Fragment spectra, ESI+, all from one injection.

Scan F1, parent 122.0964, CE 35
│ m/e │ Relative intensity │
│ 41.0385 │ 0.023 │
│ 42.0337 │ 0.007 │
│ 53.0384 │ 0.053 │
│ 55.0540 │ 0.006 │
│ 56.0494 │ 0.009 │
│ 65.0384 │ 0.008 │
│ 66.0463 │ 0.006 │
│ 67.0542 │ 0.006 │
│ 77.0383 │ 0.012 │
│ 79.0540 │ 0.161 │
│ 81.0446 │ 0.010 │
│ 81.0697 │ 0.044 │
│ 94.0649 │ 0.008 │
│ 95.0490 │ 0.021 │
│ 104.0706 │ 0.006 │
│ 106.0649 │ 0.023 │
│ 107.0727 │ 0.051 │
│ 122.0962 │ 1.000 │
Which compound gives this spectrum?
Tentatively 2,4,6-Trimethylpyridine, Cc1cc(C)nc(C)c1 (C8H11N, [M+H]+). Likely class: Pyridines and derivatives. (p = 0.51). Retention 6.5 min.
Assigned peaks: 122.0962 = C8H12N+ precursor; 107.0727 = C7H9N+•; 106.0649 = C7H8N+ loss of CH4; 94.0649 = C6H8N+ loss of C2H4; 81.0697 = C6H9+ loss of C2H3N; 79.0540 = C6H7+ loss of C2H5N; 77.0383 = C6H5+ loss of C2H7N; 65.0384 = C5H5+ loss of C3H7N; 56.0494 = C3H6N+ loss of C5H6; 53.0384 = C4H5+ loss of C4H7N; 42.0337 = C2H4N+ loss of C6H8; 41.0385 = C3H5+ loss of C5H7N
Candidates for C8H11N [M+H]+, with the chance of each: 2,4,6-Trimethylpyridine, Cc1cc(C)nc(C)c1 0.51; 2,3,6-trimethylpyridine, Cc1ccc(C)c(C)n1 0.06; none of these 0.43

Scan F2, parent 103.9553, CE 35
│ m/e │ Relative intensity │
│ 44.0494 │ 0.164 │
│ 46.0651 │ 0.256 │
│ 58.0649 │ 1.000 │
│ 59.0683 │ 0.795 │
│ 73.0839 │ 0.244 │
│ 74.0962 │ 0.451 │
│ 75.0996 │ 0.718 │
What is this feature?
Unknown. Retention 6.5 min.

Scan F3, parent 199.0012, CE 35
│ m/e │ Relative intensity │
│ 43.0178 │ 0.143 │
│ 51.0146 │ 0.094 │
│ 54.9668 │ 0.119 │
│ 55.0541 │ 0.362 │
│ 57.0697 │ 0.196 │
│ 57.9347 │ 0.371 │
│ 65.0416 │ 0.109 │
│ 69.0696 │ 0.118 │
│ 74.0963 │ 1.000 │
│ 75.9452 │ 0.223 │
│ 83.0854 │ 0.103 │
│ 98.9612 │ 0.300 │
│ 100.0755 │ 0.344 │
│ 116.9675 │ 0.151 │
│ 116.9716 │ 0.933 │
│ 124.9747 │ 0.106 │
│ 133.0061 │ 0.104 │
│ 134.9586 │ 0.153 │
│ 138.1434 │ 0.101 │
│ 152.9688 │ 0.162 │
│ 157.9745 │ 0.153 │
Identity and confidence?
Probably not a sample metabolite as such: nickel adduct ion, NiC6H9N2O2+. This scan alone may not settle the call. (p = 0.71). Retention 6.5 min.

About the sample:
Organism: Homo sapiens
MS platform: Thermo Orbitrap Fusion Lumos Tribrid
Sample: method: HILIC positive mode; treatment: rapamycin (mTOR inhibitor); health: leukemia, short-term responder to CD19 CAR T therapy; material: CAR-T cells; outcome: Short term responders
Title: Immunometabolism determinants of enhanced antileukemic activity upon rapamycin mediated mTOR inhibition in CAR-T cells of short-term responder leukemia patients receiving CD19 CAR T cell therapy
